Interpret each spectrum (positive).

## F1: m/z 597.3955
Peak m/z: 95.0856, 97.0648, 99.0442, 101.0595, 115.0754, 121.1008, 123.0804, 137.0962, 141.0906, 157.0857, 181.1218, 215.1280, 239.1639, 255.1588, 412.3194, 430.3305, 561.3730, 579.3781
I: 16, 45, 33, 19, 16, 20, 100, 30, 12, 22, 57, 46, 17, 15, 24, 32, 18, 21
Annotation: Mass differences fit 2 H2O to 561.3730. Fragments with one fitting formula: 121.1008 C9H13+, 95.0856 C7H11+. Candidate ion formulas, none certain: C33H57O9+ (score 0.12, explains 91%). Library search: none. Observed at 318 s.

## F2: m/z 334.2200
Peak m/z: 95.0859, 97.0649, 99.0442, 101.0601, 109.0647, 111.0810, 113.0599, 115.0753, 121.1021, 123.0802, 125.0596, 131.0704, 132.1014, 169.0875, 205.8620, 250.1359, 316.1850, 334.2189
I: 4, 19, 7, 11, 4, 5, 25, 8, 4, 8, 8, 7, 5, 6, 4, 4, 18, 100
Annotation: Fragments with one fitting formula: 121.1021 C9H13+, 111.0810 C7H11O+, 95.0859 C7H11+. No formula scored well. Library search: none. Observed at 319 s.

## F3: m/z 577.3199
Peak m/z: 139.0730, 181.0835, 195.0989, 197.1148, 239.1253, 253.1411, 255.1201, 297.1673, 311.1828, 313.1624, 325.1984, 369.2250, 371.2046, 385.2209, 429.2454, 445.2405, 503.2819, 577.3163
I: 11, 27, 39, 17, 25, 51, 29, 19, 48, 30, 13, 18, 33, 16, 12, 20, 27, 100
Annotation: Candidate ion formulas, none certain: C26H50NaO12+ (score 0.08, explains 100%). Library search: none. Observed at 323 s.

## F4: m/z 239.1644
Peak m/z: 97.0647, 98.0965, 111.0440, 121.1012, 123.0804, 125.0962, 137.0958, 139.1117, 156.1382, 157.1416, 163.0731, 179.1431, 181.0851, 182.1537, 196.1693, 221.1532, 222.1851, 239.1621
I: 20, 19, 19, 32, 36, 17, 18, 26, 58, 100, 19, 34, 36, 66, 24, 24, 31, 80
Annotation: C14H23O3+; most likely C14H22O3 as [M+H]+. No structure assigned. Observed at 328 s.

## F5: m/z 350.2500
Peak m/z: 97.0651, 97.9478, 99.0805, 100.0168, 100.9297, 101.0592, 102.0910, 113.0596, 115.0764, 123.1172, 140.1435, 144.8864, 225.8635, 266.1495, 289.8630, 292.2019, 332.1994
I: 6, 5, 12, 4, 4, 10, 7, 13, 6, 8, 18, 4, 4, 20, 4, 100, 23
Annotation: Fragments with one fitting formula: 140.1435 C9H18N+, 123.1172 C9H15+, 115.0764 C6H11O2+. No formula scored well. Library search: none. Observed at 329 s.

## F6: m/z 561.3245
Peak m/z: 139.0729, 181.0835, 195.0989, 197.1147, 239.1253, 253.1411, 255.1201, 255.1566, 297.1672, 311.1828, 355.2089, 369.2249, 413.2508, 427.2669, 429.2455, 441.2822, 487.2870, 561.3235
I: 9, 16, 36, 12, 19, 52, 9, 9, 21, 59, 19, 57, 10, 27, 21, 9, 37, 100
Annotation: Tentative composition C26H50NaO11+. Confidence 0.59. Observed at 330 s.
Peak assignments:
  139.0729 C6H12NaO2+
  181.0835 C8H14NaO3+
  195.0989 C9H16NaO3+
  197.1147 C9H18NaO3+
  239.1253 C11H20NaO4+
  253.1411 C12H22NaO4+
  255.1201 C11H20NaO5+
  255.1566 C12H24NaO4+
  297.1672 C14H26NaO5+
  311.1828 C15H28NaO5+
  355.2089 C17H32NaO6+
  369.2249 C18H34NaO6+
  413.2508 C20H38NaO7+
  429.2455 C20H38NaO8+
  561.3235 C26H50NaO11+ precursor

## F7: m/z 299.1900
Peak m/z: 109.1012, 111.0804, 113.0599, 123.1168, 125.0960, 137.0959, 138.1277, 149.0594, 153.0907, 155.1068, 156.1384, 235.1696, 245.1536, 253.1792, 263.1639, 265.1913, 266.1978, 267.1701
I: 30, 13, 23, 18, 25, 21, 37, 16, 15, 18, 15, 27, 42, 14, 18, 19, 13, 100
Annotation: Fragments with one fitting formula: 138.1277 C9H16N+, 123.1168 C9H15+, 109.1012 C8H13+. No formula scored well. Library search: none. Observed at 332 s.

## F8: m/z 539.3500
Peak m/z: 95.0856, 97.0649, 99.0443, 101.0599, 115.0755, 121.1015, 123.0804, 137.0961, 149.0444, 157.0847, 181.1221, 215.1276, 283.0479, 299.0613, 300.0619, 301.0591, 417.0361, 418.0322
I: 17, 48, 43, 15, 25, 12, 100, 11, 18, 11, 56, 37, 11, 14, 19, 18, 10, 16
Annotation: Fragments with one fitting formula: 121.1015 C9H13+, 95.0856 C7H11+. Candidate ion formulas, none certain: C29H51N2O5S+ (score 0.11, explains 75%). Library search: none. Observed at 335 s.

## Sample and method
Source: Homo sapiens
Instrument: LTQ Orbitrap Velos
Study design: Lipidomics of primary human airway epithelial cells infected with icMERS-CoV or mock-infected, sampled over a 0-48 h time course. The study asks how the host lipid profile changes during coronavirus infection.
Sample metadata: treatment: mock infection; time: 24 h; material: primary human airway epithelial cells; method: lipidomics LC-MS/MS positive mode, HSS T3 column, LTQ Orbitrap Velos
Data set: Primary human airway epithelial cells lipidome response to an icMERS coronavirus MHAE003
